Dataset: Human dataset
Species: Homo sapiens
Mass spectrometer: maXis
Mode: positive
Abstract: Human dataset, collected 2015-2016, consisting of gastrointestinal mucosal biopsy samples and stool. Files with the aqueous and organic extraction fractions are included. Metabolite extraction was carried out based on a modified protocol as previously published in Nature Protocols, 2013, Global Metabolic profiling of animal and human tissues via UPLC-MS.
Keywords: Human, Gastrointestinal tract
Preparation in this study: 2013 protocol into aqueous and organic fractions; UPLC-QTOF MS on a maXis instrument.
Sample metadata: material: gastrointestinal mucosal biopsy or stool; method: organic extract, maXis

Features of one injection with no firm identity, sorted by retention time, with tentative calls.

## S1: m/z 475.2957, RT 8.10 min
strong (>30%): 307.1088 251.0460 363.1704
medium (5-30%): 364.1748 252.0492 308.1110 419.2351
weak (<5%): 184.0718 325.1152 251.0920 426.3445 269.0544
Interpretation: Likely formula C28H43O4P ([M+H]+, ion C28H44O4P+). Likely class: Organic phosphoric acids and derivatives. Confidence 0.88.
Annotated peaks: 419.2351 C24H36O4P+ (C4H8 lost); 363.1704 C20H28O4P+; 307.1088 C16H20O4P+; 251.0460 C12H12O4P+
Chance of each structure for C28H43O4P [M+H]+: bis(2,4-ditert-butylphenyl) hydrogen phosphate, CC(C)(C)c1ccc(OP(=O)(O)Oc2ccc(C(C)(C)C)cc2C(C)(C)C)c(C(C)(C)C)c1, p=0.30; bis(2,6-ditert-butylphenyl) hydrogen phosphate, CC(C)(C)c1cccc(C(C)(C)C)c1OP(=O)(O)Oc1c(C(C)(C)C)cccc1C(C)(C)C, p=0.07; CC(C)(C)CC(C)(C)c1ccc(OP(=O)(O)Oc2ccc(C(C)(C)CC(C)(C)C)cc2)cc1, p=0.04; bis(3,5-ditert-butylphenyl) hydrogen phosphate, CC(C)(C)c1cc(OP(=O)(O)Oc2cc(C(C)(C)C)cc(C(C)(C)C)c2)cc(C(C)(C)C)c1, p=0.03; none of these, p=0.56

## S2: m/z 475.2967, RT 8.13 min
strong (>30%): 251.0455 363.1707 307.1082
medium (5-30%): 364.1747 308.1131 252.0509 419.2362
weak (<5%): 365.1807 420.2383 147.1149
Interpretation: Likely formula C28H43O4P ([M+H]+, ion C28H44O4P+). Likely class: Organic phosphoric acids and derivatives. Confidence 0.89.
Annotated peaks: 419.2362 C24H36O4P+ (C4H8 lost); 363.1707 C20H28O4P+; 307.1082 C16H20O4P+; 251.0455 C12H12O4P+
Chance of each structure for C28H43O4P [M+H]+: bis(2,4-ditert-butylphenyl) hydrogen phosphate, CC(C)(C)c1ccc(OP(=O)(O)Oc2ccc(C(C)(C)C)cc2C(C)(C)C)c(C(C)(C)C)c1, p=0.30; bis(2,6-ditert-butylphenyl) hydrogen phosphate, CC(C)(C)c1cccc(C(C)(C)C)c1OP(=O)(O)Oc1c(C(C)(C)C)cccc1C(C)(C)C, p=0.07; CC(C)(C)CC(C)(C)c1ccc(OP(=O)(O)Oc2ccc(C(C)(C)CC(C)(C)C)cc2)cc1, p=0.04; bis(3,5-ditert-butylphenyl) hydrogen phosphate, CC(C)(C)c1cc(OP(=O)(O)Oc2cc(C(C)(C)C)cc(C(C)(C)C)c2)cc(C(C)(C)C)c1, p=0.03; none of these, p=0.56

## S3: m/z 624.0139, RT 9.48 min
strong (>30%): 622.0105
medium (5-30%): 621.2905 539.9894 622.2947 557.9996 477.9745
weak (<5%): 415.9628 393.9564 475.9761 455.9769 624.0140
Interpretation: Reads as inorganic or metal-containing ion. Confidence 0.80.

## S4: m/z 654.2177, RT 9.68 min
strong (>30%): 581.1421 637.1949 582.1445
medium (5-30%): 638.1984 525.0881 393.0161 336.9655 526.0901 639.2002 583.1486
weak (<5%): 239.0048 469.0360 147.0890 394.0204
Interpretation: Tentative formulas, best first: C34H35F3N3O5S+ (98% of fragment height). Mass differences fit NH3 to 637.1949.

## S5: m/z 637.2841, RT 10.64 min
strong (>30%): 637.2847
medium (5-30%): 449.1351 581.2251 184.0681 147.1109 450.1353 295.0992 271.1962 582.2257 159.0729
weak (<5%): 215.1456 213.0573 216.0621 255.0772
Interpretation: Mass differences fit C4H8 to 581.2251.

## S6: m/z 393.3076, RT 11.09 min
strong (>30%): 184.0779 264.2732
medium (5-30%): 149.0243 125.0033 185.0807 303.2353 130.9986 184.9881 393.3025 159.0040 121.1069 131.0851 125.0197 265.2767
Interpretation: Low-mass fragments fit 131.0851 C10H11+.

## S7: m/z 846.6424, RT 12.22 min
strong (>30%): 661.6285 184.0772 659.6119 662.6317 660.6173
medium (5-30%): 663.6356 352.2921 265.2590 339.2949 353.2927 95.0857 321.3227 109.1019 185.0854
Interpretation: Low-mass fragments fit 109.1019 C8H13+, 95.0857 C7H11+.

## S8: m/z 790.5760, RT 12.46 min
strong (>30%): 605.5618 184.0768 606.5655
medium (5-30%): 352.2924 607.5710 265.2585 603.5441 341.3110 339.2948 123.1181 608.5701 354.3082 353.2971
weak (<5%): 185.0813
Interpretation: Best ion formula, uncertain: C44H82NNaO7P+. This scan alone may not settle the call. Confidence 0.54.
Annotated peaks: 184.0768 C12H10NO+

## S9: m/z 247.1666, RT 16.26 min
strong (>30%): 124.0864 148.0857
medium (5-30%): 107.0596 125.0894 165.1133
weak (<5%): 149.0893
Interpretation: Best ion formula, uncertain: C12H19N6+. Confidence 0.74.
Annotated peaks: 165.1133 C8H13N4+ (C4H6N2 lost); 148.0857 C8H10N3+ (C4H9N3 lost); 124.0864 C6H10N3+; 107.0596 C6H7N2+

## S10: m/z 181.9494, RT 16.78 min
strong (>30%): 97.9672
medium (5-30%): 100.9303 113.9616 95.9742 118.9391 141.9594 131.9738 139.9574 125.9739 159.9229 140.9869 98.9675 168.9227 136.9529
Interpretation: Reads as inorganic or metal-containing ion. Confidence 0.80.
